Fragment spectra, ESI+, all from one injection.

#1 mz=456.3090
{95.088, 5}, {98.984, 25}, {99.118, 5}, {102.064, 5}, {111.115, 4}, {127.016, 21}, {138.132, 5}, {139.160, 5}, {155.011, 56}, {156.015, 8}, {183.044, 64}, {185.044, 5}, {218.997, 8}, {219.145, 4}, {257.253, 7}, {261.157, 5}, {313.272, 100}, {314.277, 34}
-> Ion C21H47NO7P+, likely [M+NH4]+ of C21H43O7P; structure open. Estimated probability 0.80. RT 7.7 min.
Possible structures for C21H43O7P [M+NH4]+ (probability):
CCCCCCCCCCCCCCCC(=O)OCC(O)COP(=O)(O)OCC 49%
not listed 51%
Annotated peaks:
98.984: H4O4P+
127.016: C2H8O4P+
155.011: C3H8O5P+
313.272: C19H37O3+

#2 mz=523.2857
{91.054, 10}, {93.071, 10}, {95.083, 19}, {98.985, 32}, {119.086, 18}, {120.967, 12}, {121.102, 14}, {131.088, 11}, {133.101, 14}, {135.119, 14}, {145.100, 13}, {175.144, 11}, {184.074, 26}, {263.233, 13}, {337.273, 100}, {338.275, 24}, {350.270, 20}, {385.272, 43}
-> Best ion formula, uncertain: C24H39N6O7+. This spectrum alone may not be enough to confirm it. Estimated probability 0.71. RT 6.3 min.
Possible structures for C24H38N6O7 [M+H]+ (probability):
CC(C)C(NC(=O)C1CCCN1C(=O)CNC(=O)C1CCCN1C(=O)C1CCCN1C(=O)CN)C(=O)O (in silico) 12%
not listed 88%
Annotated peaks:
91.054: C7H7+
93.071: C7H9+
119.086: C9H11+
133.101: C10H13+
145.100: C11H13+
175.144: C8H19N2O2+
184.074: C12H10NO+
263.233: C13H31N2O3+
350.270: C21H36NO3+

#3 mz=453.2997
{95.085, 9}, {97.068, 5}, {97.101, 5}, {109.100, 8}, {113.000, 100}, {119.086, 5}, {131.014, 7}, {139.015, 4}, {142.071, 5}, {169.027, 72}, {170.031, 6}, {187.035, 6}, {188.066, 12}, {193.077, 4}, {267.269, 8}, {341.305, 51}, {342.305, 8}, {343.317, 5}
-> Tentatively CCCCCCCCCCCCCCCCCC(=O)OCC(O)COP(=O)(O)OC or a related isomer (C22H45O7P, [M+H]+). Estimated probability 0.61. RT 8.7 min.
Possible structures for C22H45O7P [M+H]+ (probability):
CCCCCCCCCCCCCCCCCC(=O)OCC(O)COP(=O)(O)OC 61%
CCCCCCCCCCCCCCCCCC(=O)OC(CO)COP(=O)(O)OC (in silico) 3%
not listed 36%
Annotated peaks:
95.085: C7H11+
97.101: C7H13+
113.000: CH6O4P+
119.086: C9H11+
187.035: C4H12O6P+
267.269: C18H35O+
341.305: C21H41O3+

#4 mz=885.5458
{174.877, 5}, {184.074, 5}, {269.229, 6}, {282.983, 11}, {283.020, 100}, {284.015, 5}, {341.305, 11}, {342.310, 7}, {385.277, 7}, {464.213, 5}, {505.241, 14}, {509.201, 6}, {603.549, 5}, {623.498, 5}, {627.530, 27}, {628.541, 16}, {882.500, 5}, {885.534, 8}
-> Ion C45H83NaO13P+, likely [M+Na]+ of C45H83O13P; structure open. Estimated probability 0.76. RT 13.2 min.
Annotated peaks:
341.305: C21H41O3+
885.534: C45H83NaO13P+ (precursor)

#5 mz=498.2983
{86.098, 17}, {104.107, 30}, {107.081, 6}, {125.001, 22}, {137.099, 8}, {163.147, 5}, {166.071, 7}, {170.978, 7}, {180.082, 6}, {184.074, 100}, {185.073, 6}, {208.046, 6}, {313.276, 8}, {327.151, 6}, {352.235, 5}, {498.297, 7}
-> Low-mass fragments fit 163.147 C12H19+, 107.081 C3H11N2O2+, 104.107 C5H14NO+. No formula scored well. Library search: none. RT 8.2 min.

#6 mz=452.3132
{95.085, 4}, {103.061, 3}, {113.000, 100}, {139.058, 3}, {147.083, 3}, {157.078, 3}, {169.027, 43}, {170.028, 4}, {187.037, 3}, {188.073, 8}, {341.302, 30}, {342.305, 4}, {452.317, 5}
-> Best ion formula, uncertain: C22H47NO6P+. Estimated probability 0.53. RT 8.7 min.
Annotated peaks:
95.085: C7H11+
113.000: CH6O4P+
341.302: C21H41O3+
452.317: C22H47NO6P+ (precursor)

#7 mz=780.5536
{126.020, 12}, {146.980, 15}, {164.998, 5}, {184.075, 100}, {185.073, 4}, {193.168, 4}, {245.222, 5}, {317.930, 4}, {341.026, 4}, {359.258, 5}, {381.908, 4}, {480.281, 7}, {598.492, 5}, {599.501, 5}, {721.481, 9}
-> Ion C44H79NO8P+, likely [M+H]+ of C44H78NO8P; structure open. Estimated probability 0.91. RT 10.1 min.
Annotated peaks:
184.075: C12H10NO+
359.258: C23H35O3+
598.492: C35H69NO4P+
599.501: C39H67O4+
721.481: C41H70O8P+ (loss of C3H9N)

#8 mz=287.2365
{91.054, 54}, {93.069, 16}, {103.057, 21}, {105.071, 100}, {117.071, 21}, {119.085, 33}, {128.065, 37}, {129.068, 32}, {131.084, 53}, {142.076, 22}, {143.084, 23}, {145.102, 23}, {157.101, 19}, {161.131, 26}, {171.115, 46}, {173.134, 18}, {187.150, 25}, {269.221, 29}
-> Best ion formula, uncertain: C20H31O+. This spectrum alone may not be enough to confirm it. RT 7.8 min.

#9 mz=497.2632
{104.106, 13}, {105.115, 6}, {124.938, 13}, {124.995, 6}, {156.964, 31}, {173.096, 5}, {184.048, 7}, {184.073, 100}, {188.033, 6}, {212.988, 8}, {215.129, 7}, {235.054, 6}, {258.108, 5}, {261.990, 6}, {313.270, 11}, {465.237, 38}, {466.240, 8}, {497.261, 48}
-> Mass differences fit CH4O to 465.237. Low-mass fragments fit 104.106 C5H14NO+. No formula scored well. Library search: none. RT 8.7 min.

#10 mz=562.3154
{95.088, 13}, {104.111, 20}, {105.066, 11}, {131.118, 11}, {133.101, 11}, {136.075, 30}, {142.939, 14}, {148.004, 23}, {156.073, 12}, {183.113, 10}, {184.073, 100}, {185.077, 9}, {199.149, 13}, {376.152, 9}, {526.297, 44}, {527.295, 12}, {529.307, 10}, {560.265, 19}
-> Low-mass fragments fit 133.101 C10H13+. No formula scored well. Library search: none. RT 5.6 min.

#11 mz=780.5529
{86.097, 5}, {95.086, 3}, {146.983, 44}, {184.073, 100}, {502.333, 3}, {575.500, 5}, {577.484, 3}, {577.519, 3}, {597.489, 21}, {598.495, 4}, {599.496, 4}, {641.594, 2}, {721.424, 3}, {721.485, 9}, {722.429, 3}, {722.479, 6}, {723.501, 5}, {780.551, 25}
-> Probably PC 36:5, C44H78NO8P, as [M+H]+. Estimated probability 0.78. RT 9.3 min.
Annotated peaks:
86.097: C5H12N+
184.073: C5H15NO4P+
575.500: C37H67O4+
780.551: C44H79NO8P+ (precursor)

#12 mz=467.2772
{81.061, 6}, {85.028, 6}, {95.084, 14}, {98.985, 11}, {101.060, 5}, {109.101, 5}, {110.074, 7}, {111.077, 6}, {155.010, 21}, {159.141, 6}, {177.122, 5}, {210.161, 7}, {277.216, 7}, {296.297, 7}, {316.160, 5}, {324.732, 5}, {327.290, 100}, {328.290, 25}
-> Best ion formula, uncertain: C22H44O8P+. Estimated probability 0.59. RT 6.8 min.
Annotated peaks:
85.028: C4H5O2+
98.985: H4O4P+
101.060: C5H9O2+
109.101: C8H13+
155.010: C3H8O5P+
327.290: C20H39O3+

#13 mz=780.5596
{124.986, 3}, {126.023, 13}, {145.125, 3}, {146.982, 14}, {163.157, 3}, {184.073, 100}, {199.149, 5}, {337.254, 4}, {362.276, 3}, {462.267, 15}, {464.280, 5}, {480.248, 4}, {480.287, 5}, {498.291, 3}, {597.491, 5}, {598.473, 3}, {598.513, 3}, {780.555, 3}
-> Ion C44H79NO8P+, likely [M+H]+ of C44H78NO8P; structure open. Estimated probability 0.83. RT 9.7 min.
Annotated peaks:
184.073: C5H15NO4P+
199.149: C15H19+
480.248: C25H39NO6P+
480.287: C26H43NO5P+
780.555: C44H79NO8P+ (precursor)

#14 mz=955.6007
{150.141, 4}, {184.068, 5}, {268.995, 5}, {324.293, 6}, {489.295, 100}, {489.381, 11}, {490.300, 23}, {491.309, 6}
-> Ion C46H94NaO14P2+, likely [2M+Na]+ of C23H47O7P; structure open. This ion alone may not settle the call. Estimated probability 0.82. RT 8.8 min.

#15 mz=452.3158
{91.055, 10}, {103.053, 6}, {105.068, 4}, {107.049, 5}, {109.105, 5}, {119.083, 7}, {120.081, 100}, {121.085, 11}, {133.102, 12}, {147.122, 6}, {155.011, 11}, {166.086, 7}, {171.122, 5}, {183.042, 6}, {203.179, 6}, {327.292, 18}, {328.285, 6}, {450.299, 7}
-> Tentatively the lipid FA 20:4 amide of phenylalanine (C29H41NO3, [M+H]+). Estimated probability 0.61. RT 8.2 min.
Annotated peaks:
91.055: C7H7+
107.049: C7H7O+
120.081: C8H10N+
166.086: C9H12NO2+
183.042: C12H7O2+
203.179: C15H23+
327.292: C23H37N+•

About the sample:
Source: Mus musculus
Mass spectrometer: maXis
Study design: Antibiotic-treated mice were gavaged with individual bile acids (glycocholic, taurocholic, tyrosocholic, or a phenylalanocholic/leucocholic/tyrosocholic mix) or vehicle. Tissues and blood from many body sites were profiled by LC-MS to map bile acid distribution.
Sample: method: C18 reverse phase, ESI positive, maXis Impact HD; extract: methanol-water (7:3); health: healthy; background: antibiotic treated (ampicillin, vancomycin, neomycin, metronidazole); material: jejunum; treatment: vehicle gavage
Dataset: Antibiotic Mice All Tissue
Tags: Antibiotics, Bile Acids, Mice tissue
Repository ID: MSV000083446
